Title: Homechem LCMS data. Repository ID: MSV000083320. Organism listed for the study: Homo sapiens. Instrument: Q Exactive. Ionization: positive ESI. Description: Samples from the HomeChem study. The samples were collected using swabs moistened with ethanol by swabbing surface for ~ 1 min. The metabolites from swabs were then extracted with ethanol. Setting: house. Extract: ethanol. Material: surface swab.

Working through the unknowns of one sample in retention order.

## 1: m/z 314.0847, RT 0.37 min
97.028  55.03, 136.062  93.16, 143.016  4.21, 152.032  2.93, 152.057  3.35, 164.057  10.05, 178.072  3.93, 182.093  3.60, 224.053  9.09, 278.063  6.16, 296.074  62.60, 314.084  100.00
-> Best ion formula, uncertain: C11H17NNaO8+.
Peaks: 314.084: C11H17NNaO8+ (precursor); 296.074: C11H15NNaO7+ loss of H2O; 224.053: C8H11NNaO5+ loss of C3H6O3; 97.028: C5H5O2+

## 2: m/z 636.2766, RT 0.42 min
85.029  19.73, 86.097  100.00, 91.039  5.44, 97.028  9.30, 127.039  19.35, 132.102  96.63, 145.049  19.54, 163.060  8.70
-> Small ions: 132.102 C6H14NO2+, 127.039 C6H7O3+, 97.028 C5H5O2+, 91.039 C3H7O3+, 86.097 C5H12N+, 85.029 C4H5O2+. Commonly read as 86.097 (leucine or isoleucine immonium), though other structures fit. Formula candidates: C28H47NO13P+ (score 0.11, explains 97%).

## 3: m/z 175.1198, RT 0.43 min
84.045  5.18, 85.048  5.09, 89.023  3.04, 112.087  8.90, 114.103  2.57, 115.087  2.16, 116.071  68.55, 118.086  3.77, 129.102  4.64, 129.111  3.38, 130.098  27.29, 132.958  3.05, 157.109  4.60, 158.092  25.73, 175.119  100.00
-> [M+H]+ of C6H14N4O2, probably Arginine, NC(N)=NCCCC(N)C(=O)O.
Chance of each structure for C6H14N4O2 [M+H]+: Arginine, NC(N)=NCCCC(N)C(=O)O (0.80); other (0.20)
Peaks: 175.119: C6H15N4O2+ (precursor); 158.092: C6H12N3O2+ loss of NH3; 157.109: C6H13N4O+ loss of H2O; 130.098: C5H12N3O+ loss of CH3NO; 118.086: C5H12NO2+ (piece *CCCC(N)C(=O)O); 116.071: C5H10NO2+ (piece *CCCC(N)C(=O)O); 112.087: C5H10N3+ loss of CH5NO2; 84.045: C4H6NO+ loss of C2H9N3O

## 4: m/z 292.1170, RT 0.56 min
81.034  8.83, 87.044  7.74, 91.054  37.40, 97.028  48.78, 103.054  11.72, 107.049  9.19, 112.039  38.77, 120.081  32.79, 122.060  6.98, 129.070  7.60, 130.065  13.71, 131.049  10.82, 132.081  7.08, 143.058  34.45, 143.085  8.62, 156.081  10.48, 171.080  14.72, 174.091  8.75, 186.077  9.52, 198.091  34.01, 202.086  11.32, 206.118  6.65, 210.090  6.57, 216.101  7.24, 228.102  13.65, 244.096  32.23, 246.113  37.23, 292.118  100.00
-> Best ion formula, uncertain: C15H18NO5+.
Peaks: 292.118: C15H18NO5+ (precursor); 246.113: C14H16NO3+ loss of CH2O2; 244.096: C14H14NO3+ loss of CH4O2; 228.102: C14H14NO2+ loss of CH2O2 + H2O; 206.118: C12H16NO2+ loss of C3H2O3; 202.086: C12H12NO2+ loss of C3H6O3; 198.091: C13H12NO+ loss of C2H6O4; 186.077: C8H12NO4+; 174.091: C11H12NO+; 171.080: C12H11O+; 156.081: C11H10N+; 143.085: C11H11+; 132.081: C9H10N+; 131.049: C9H7O+; 130.065: C9H8N+; 129.070: C10H9+; 122.060: C7H8NO+; 120.081: C8H10N+; 112.039: C5H6NO2+; 107.049: C7H7O+; 103.054: C8H7+; 97.028: C5H5O2+; 91.054: C7H7+; 87.044: C4H7O2+; 81.034: C5H5O+

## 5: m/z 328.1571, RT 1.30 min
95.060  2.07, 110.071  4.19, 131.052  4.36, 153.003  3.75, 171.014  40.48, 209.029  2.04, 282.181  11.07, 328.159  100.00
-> Small ions: 110.071 C5H8N3+, 95.060 C5H7N2+.

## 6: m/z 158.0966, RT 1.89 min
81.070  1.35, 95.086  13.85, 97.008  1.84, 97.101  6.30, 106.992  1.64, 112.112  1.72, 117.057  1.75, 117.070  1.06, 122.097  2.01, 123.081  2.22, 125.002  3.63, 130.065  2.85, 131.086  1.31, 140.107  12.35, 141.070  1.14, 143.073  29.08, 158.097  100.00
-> Composition C11H12N+; not identified further. May be an in-source fragment.

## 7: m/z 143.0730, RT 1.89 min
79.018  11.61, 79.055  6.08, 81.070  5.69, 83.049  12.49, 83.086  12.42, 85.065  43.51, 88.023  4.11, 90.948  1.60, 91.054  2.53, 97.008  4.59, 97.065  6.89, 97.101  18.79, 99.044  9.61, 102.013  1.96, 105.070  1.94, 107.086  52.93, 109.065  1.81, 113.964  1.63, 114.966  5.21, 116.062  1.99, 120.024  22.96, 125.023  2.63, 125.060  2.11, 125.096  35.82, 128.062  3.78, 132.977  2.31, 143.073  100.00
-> No confident match or formula.

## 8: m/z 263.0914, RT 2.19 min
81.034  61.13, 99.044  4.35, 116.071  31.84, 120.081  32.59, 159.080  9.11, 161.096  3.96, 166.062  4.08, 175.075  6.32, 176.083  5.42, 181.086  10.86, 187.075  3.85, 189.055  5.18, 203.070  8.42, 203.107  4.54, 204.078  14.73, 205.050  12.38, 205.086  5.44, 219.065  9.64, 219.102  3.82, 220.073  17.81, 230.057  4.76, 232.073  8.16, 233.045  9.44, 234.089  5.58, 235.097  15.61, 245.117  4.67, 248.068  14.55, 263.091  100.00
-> Precursor loses CO to 235.097, C2H4O2 to 203.070. Small ions: 120.081 C8H10N+, 116.071 C5H10NO2+, 99.044 C5H7O2+, 81.034 C5H5O+. Commonly read as 120.081 (phenylalanine immonium), though other structures fit.

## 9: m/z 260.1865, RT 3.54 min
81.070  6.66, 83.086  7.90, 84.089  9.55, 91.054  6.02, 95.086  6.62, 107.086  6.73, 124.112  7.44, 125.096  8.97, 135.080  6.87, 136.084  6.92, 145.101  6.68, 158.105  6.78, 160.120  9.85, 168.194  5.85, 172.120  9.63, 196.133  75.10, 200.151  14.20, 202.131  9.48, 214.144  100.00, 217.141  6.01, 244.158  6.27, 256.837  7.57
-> Composition C13H26NO4+; not identified further. A better scan would help confirm this.
Peaks: 214.144: C11H20NO3+ loss of C2H6O; 196.133: C11H18NO2+ loss of C2H8O2; 145.101: C11H13+; 135.080: C9H11O+; 125.096: C8H13O+; 124.112: C8H14N+; 107.086: C8H11+; 95.086: C7H11+; 91.054: C7H7+; 83.086: C6H11+; 81.070: C6H9+

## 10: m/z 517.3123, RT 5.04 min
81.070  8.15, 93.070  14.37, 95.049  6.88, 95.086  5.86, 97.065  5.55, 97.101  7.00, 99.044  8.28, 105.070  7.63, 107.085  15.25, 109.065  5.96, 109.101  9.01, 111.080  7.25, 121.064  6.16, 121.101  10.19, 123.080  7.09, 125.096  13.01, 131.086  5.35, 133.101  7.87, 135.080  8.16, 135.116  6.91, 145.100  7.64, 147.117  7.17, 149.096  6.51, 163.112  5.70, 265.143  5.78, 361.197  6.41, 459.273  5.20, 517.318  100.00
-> Formula candidates: C25H45N2O9+ (score 0.60, explains 95%). Under C25H45N2O9+: fragment formulas: 361.197 C16H29N2O7+, 265.143 C15H21O4+, 163.112 C11H15O+, 149.096 C10H13O+, 147.117 C11H15+, 145.100 C11H13+, 135.116 C10H15+, 135.080 C9H11O+, 133.101 C10H13+, 131.086 C10H11+, 125.096 C8H13O+, 123.080 C8H11O+, 121.101 C9H13+, 121.064 C8H9O+, 111.080 C7H11O+, 109.101 C8H13+, 109.065 C7H9O+, 107.085 C8H11+, 105.070 C8H9+, 99.044 C5H7O2+, 97.101 C7H13+, 97.065 C6H9O+, 95.086 C7H11+, 95.049 C6H7O+, 93.070 C7H9+, 81.070 C6H9+.

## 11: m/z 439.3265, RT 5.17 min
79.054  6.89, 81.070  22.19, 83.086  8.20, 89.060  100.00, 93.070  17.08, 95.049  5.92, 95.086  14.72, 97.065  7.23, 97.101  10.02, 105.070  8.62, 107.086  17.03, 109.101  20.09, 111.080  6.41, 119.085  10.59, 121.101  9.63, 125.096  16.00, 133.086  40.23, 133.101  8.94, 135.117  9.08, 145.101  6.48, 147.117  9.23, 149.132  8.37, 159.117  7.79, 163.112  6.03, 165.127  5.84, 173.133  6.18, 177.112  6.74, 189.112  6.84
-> Best ion formula, uncertain: C22H47O8+. This ion alone may not settle the call.
Peaks: 189.112: C9H17O4+; 177.112: C8H17O4+; 173.133: C13H17+; 165.127: C11H17O+; 163.112: C11H15O+; 159.117: C12H15+; 149.132: C11H17+; 147.117: C11H15+; 145.101: C11H13+; 135.117: C10H15+; 133.101: C10H13+; 133.086: C6H13O3+; 125.096: C8H13O+; 121.101: C9H13+; 119.085: C9H11+; 111.080: C7H11O+; 109.101: C8H13+; 107.086: C8H11+; 105.070: C8H9+; 97.101: C7H13+; 97.065: C6H9O+; 95.086: C7H11+; 95.049: C6H7O+; 93.070: C7H9+; 89.060: C4H9O2+; 83.086: C6H11+; 81.070: C6H9+; 79.054: C6H7+

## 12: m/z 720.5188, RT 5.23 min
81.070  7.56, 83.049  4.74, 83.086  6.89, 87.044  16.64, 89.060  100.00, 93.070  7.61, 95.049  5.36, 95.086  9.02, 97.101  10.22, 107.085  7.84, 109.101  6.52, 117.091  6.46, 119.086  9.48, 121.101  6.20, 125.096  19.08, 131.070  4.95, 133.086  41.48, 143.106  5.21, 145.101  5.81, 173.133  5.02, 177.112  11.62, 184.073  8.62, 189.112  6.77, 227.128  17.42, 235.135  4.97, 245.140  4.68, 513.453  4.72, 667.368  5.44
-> Formula candidates: C38H75NO9P+ (score 0.58, explains 97%). If right, neutral C38H74NO9P, [M+H]+. Under C38H75NO9P+: main product ions: 513.453 C31H61O5+, 227.128 C12H19O4+, 189.112 C9H17O4+, 184.073 C5H15NO4P+, 173.133 C13H17+, 145.101 C11H13+, 143.106 C8H15O2+, 131.070 C6H11O3+, 125.096 C8H13O+, 121.101 C9H13+, 119.086 C9H11+, 117.091 C6H13O2+, 109.101 C8H13+, 107.085 C8H11+, 97.101 C7H13+, 95.086 C7H11+, 95.049 C6H7O+, 93.070 C7H9+, 87.044 C4H7O2+, 83.086 C6H11+, 83.049 C5H7O+, 81.070 C6H9+.

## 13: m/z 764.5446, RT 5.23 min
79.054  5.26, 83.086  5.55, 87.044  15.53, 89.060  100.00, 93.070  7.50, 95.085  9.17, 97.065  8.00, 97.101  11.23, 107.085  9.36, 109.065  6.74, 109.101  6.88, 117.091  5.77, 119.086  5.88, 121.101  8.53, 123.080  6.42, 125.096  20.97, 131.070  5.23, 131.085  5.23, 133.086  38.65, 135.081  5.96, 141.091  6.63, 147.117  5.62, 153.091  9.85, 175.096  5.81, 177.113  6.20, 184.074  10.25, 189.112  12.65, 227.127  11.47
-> Small ions: 147.117 C11H15+, 141.091 C8H13O2+, 135.081 C9H11O+, 133.086 C6H13O3+, 131.085 C10H11+, 125.096 C8H13O+, 123.080 C8H11O+, 121.101 C9H13+, 119.086 C9H11+, 117.091 C6H13O2+, 109.101 C8H13+, 109.065 C7H9O+, 107.085 C8H11+, 97.101 C7H13+, 97.065 C6H9O+, 95.085 C7H11+, 93.070 C7H9+, 89.060 C4H9O2+, 87.044 C4H7O2+, 83.086 C6H11+, 79.054 C6H7+. Commonly read as 133.086 (polyethylene glycol unit), 89.060 (polyethylene glycol unit), though other structures fit.

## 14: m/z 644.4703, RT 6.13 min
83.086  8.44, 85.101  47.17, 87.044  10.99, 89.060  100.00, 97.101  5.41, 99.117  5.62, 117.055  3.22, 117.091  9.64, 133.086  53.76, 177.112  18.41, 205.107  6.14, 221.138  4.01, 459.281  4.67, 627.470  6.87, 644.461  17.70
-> Small ions: 133.086 C6H13O3+, 117.091 C6H13O2+, 99.117 C7H15+, 97.101 C7H13+, 89.060 C4H9O2+, 87.044 C4H7O2+, 85.101 C6H13+, 83.086 C6H11+. Commonly read as 133.086 (polyethylene glycol unit), 89.060 (polyethylene glycol unit), though other structures fit. Formula candidates: C35H66NO9+ (score 0.18, explains 100%).

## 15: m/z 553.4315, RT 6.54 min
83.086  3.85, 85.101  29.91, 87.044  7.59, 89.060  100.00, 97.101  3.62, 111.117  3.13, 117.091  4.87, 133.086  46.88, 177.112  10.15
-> Best ion formula, uncertain: C29H61O9+.
Peaks: 177.112: C8H17O4+; 133.086: C6H13O3+; 117.091: C6H13O2+; 89.060: C4H9O2+; 87.044: C4H7O2+; 85.101: C6H13+

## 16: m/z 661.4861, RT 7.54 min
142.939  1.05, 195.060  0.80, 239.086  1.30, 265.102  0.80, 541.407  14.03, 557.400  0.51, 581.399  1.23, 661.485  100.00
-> Tentatively CCCCCCCCCCCCCCCCOCCOCCOCCOCCOCCOCCOCCOCCOCCO or a related isomer (C34H70O10, [M+Na]+). This ion alone may not settle the call.
Peaks: 661.485: C34H70NaO10+ (precursor); 541.407: C29H58NaO7+

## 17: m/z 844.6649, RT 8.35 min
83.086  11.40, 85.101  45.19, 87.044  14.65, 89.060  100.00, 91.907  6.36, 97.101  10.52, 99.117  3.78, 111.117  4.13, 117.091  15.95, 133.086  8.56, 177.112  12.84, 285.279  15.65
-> Small ions: 133.086 C6H13O3+, 117.091 C6H13O2+, 97.101 C7H13+, 89.060 C4H9O2+, 87.044 C4H7O2+, 85.101 C6H13+, 83.086 C6H11+. Commonly read as 89.060 (polyethylene glycol unit), though other structures fit.

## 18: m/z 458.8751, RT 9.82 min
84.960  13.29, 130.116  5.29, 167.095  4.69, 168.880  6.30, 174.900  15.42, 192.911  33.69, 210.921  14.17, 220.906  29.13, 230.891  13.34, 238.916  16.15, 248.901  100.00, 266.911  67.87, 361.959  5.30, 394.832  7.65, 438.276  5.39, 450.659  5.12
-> Reads as inorganic or metal-containing ion.
